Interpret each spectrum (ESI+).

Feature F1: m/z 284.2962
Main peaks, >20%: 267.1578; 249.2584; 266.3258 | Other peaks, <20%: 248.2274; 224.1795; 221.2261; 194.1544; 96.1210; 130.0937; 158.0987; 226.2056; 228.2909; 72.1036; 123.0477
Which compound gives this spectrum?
Composition C18H38NO+; not identified further. A better scan would help confirm this. Much of the strong signal is not assigned to this ion. Retention 1.8 min.

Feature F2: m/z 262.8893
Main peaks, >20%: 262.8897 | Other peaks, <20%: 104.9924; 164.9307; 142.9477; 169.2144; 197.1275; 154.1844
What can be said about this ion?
Likely inorganic or metal-containing ion. Retention 1.9 min.

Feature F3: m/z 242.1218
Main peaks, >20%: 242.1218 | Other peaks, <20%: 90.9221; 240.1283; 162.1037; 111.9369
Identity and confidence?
Ion formula probably C12H20NO2S+. A better scan would help confirm this. Retention 1.9 min.

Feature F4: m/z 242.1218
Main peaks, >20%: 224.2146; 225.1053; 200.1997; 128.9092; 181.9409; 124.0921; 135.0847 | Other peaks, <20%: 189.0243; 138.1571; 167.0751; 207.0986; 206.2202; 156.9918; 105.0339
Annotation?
Ion formula probably C12H20NO2S+. A better scan would help confirm this. Much of the strong signal is not assigned to this ion. Retention 1.9 min.

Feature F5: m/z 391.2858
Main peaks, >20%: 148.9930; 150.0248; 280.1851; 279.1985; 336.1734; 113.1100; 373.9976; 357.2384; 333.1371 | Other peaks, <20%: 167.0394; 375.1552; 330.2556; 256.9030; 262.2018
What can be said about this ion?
Ion formula probably C24H39O4+. A better scan would help confirm this. Much of the strong signal is not assigned to this ion. Retention 1.9 min.

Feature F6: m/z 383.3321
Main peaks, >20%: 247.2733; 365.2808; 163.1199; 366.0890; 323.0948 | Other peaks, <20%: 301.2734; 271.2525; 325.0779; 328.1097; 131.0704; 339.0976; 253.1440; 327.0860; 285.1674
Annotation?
Ion formula probably C27H43O+. A better scan would help confirm this. Much of the strong signal is not assigned to this ion. Retention 2.0 min.

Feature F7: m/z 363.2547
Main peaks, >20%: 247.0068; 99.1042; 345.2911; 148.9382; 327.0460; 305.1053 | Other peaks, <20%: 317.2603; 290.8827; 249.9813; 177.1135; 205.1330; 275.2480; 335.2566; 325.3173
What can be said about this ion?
Ion formula probably C22H35O4+. A better scan would help confirm this. Much of the strong signal is not assigned to this ion. Retention 2.0 min.

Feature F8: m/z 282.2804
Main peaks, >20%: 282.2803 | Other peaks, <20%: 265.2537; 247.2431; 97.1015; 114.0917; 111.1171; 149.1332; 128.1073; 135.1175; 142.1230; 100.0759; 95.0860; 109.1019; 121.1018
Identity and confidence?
A weak lead: FA 18:1 amide, C18H35NO, [M+H]+. Retention 2.0 min.
Annotated peaks: 95.0860: C7H11+; 97.1015: C7H13+; 100.0759: C5H10NO+; 109.1019: C8H13+; 111.1171: C8H15+; 114.0917: C6H12NO+; 121.1018: C9H13+; 128.1073: C7H14NO+; 135.1175: C10H15+; 142.1230: C8H16NO+; 149.1332: C11H17+; 247.2431: C18H31+ (loss of H2O + NH3); 265.2537: C18H33O+ (loss of NH3); 282.2803: precursor

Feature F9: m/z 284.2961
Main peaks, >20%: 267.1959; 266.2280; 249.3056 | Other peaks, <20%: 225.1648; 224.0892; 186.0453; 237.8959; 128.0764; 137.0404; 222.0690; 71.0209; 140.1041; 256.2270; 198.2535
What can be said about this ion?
Ion formula probably C18H38NO+. A better scan would help confirm this. Much of the strong signal is not assigned to this ion. Retention 2.0 min.

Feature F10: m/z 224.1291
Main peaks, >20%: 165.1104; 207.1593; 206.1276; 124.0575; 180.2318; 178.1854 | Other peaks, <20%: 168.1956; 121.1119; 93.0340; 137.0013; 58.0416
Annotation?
Ion formula probably C12H18NO3+. A better scan would help confirm this. Much of the strong signal is not assigned to this ion. Retention 2.0 min.

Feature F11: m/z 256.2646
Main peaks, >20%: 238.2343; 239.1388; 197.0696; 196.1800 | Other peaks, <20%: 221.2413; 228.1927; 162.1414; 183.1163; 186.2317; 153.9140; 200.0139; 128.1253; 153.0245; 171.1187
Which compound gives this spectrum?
Ion formula probably C16H34NO+. A better scan would help confirm this. Much of the strong signal is not assigned to this ion. Retention 2.1 min.

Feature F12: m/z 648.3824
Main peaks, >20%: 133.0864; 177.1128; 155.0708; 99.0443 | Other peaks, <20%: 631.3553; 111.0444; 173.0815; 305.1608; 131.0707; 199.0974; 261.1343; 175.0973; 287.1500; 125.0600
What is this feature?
Ion C28H58NO15+, likely [M+NH4]+ of C28H54O15; structure open. Retention 2.3 min.
Annotated peaks: 99.0443: C5H7O2+; 111.0444: C6H7O2+; 125.0600: C7H9O2+; 131.0707: C6H11O3+; 133.0864: C6H13O3+; 155.0708: C8H11O3+; 173.0815: C8H13O4+; 175.0973: C8H15O4+; 177.1128: C8H17O4+; 199.0974: C10H15O4+; 261.1343: C12H21O6+; 287.1500: C14H23O6+; 305.1608: C14H25O7+; 631.3553: C28H55O15+ (loss of NH3)

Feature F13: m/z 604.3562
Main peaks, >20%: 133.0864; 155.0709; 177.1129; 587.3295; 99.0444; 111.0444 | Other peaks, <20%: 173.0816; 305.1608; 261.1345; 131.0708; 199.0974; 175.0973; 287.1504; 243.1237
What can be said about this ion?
Ion C26H54NO14+, likely [M+NH4]+ of C26H50O14; structure open. Retention 2.3 min.
Annotated peaks: 99.0444: C5H7O2+; 111.0444: C6H7O2+; 131.0708: C6H11O3+; 133.0864: C6H13O3+; 155.0709: C8H11O3+; 173.0816: C8H13O4+; 175.0973: C8H15O4+; 177.1129: C8H17O4+; 199.0974: C10H15O4+; 243.1237: C12H19O5+; 261.1345: C12H21O6+; 287.1504: C14H23O6+; 305.1608: C14H25O7+; 587.3295: C26H51O14+ (loss of NH3)

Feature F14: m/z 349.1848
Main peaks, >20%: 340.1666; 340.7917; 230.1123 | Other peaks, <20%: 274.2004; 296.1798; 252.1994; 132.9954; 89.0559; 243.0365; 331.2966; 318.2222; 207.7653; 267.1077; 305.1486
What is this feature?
Ion formula probably C14H30NaO8+. This ion alone may not settle the call. Much of the strong signal is not assigned to this ion. Retention 2.5 min.

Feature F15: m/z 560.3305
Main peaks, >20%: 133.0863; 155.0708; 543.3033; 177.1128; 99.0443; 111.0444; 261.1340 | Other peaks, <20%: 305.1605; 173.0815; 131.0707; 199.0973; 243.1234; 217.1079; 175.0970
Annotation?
Ion C24H50NO13+, likely [M+NH4]+ of C24H46O13; structure open. Retention 2.5 min.
Annotated peaks: 99.0443: C5H7O2+; 111.0444: C6H7O2+; 131.0707: C6H11O3+; 133.0863: C6H13O3+; 155.0708: C8H11O3+; 173.0815: C8H13O4+; 175.0970: C8H15O4+; 177.1128: C8H17O4+; 199.0973: C10H15O4+; 217.1079: C10H17O5+; 243.1234: C12H19O5+; 261.1340: C12H21O6+; 305.1605: C14H25O7+; 543.3033: C24H47O13+ (loss of NH3)

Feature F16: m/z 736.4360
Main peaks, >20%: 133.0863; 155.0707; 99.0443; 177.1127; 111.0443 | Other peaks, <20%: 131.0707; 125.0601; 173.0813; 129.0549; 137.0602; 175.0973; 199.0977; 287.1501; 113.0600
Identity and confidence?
Ion formula probably C32H66NO17+. Retention 2.5 min.
Annotated peaks: 99.0443: C5H7O2+; 111.0443: C6H7O2+; 113.0600: C6H9O2+; 125.0601: C7H9O2+; 129.0549: C6H9O3+; 131.0707: C6H11O3+; 133.0863: C6H13O3+; 137.0602: C8H9O2+; 155.0707: C8H11O3+; 173.0813: C8H13O4+; 175.0973: C8H15O4+; 177.1127: C8H17O4+; 199.0977: C10H15O4+; 287.1501: C14H23O6+

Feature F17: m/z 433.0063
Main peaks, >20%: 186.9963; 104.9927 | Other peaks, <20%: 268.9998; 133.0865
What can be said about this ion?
Likely salt cluster ion: C10H15O10Na6+. Retention 2.6 min.

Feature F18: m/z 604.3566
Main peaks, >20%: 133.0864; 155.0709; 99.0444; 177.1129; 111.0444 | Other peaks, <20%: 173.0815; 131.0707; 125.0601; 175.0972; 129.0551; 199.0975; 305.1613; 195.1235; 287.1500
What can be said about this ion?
Ion C26H54NO14+, likely [M+NH4]+ of C26H50O14; structure open. Retention 2.6 min.
Annotated peaks: 99.0444: C5H7O2+; 111.0444: C6H7O2+; 125.0601: C7H9O2+; 129.0551: C6H9O3+; 131.0707: C6H11O3+; 133.0864: C6H13O3+; 155.0709: C8H11O3+; 173.0815: C8H13O4+; 175.0972: C8H15O4+; 177.1129: C8H17O4+; 195.1235: C8H19O5+; 199.0975: C10H15O4+; 287.1500: C14H23O6+; 305.1613: C14H25O7+

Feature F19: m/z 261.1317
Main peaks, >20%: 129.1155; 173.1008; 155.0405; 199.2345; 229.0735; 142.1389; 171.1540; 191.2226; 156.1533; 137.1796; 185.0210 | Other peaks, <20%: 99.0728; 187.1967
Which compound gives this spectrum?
Ion formula probably C10H22NaO6+. A better scan would help confirm this. Much of the strong signal is not assigned to this ion. Retention 2.7 min.

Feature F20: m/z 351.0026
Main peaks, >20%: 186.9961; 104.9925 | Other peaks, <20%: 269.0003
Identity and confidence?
Likely salt cluster ion: C8H12O8Na5+. Retention 2.7 min.

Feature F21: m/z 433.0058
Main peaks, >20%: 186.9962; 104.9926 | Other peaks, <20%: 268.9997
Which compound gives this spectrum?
Likely salt cluster ion: C10H15O10Na6+. Retention 2.7 min.

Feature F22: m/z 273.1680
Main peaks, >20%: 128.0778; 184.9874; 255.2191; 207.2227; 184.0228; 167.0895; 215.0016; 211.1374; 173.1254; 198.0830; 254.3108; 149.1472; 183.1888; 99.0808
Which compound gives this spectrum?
No annotation. Retention 2.8 min.

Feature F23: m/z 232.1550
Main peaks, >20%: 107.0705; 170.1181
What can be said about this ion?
Ion formula probably C11H22NO4+. Retention 2.8 min.
Annotated peaks: 107.0705: C4H11O3+; 170.1181: C9H16NO2+ (loss of C2H6O2)

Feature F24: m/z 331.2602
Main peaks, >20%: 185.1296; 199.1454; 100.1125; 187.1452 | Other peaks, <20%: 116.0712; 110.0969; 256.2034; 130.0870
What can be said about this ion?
Tentative formulas, best first: C17H35N2O4+ (score 0.86, explains 100%). The first would be C17H34N2O4 as [M+H]+. Assuming C17H35N2O4+: fragments: 199.1454 C10H19N2O2+, 187.1452 C9H19N2O2+, 185.1296 C9H17N2O2+, 116.0712 C5H10NO2+, 110.0969 C7H12N+, 100.1125 C6H14N+. Retention 2.8 min.

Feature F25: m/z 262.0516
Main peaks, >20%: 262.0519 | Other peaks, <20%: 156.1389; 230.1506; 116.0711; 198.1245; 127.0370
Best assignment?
By mass alone: 116.0711 C5H10NO2+. Retention 2.9 min.

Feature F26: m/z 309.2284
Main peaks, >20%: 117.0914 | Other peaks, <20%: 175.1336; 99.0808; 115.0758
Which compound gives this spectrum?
[M+H]+ of C15H32O6; a weak lead is PPG (5), CC(O)COC(C)COC(C)COC(C)COC(C)CO or something close to it. Likely class: Organooxygen compounds. Retention 2.9 min.
Annotated peaks: 99.0808: C6H11O+; 117.0914: C6H13O2+; 175.1336: C9H19O3+
Ranked candidates for C15H32O6 [M+H]+: PPG (5), CC(O)COC(C)COC(C)COC(C)COC(C)CO 0.20; OCCCOCCCOCCCOCCCOCCCO 0.10; CC(O)COCC(C)OC(C)COCC(C)OC(C)CO 0.08; CC(O)COC(C)COCC(C)OCC(C)OCC(C)O 0.05; CC(O)COCC(C)OCC(C)OCC(C)OCC(C)O (in silico) 0.03; other 0.54

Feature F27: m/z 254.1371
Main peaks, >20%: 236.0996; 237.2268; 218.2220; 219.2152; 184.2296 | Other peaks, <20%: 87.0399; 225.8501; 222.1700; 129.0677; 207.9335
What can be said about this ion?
Ion formula probably C11H21NNaO4+. This ion alone may not settle the call. Much of the strong signal is not assigned to this ion. Retention 3.0 min.

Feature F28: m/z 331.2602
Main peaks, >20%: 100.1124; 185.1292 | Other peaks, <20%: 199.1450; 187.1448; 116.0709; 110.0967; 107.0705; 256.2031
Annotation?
Ion formula probably C17H35N2O4+. A better scan would help confirm this. Retention 3.0 min.
Annotated peaks: 100.1124: C6H14N+; 110.0967: C7H12N+; 116.0709: C5H10NO2+; 185.1292: C9H17N2O2+; 187.1448: C9H19N2O2+; 199.1450: C10H19N2O2+

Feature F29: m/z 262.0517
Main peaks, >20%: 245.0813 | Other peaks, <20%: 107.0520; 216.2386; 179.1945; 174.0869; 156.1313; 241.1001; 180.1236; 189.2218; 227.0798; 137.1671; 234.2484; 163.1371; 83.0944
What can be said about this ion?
Ion formula probably C11H13NNaO3S+. This ion alone may not settle the call. Much of the strong signal is not assigned to this ion. Retention 3.1 min.

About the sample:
Source: Homo sapiens
Instrument: LTQ Orbitrap Velos
Study design: Lipidomics of human HEK293T cells to see how SARS-CoV-2 changes host lipids. Cells were either infected with SARS-CoV-2 or mock-infected, or transfected with individual viral proteins or an empty vector control.
Strain: HEK293T-ACE2
Treatment: SARS-CoV-2 infection (USA-WA1/2020)
Material: cells
Title: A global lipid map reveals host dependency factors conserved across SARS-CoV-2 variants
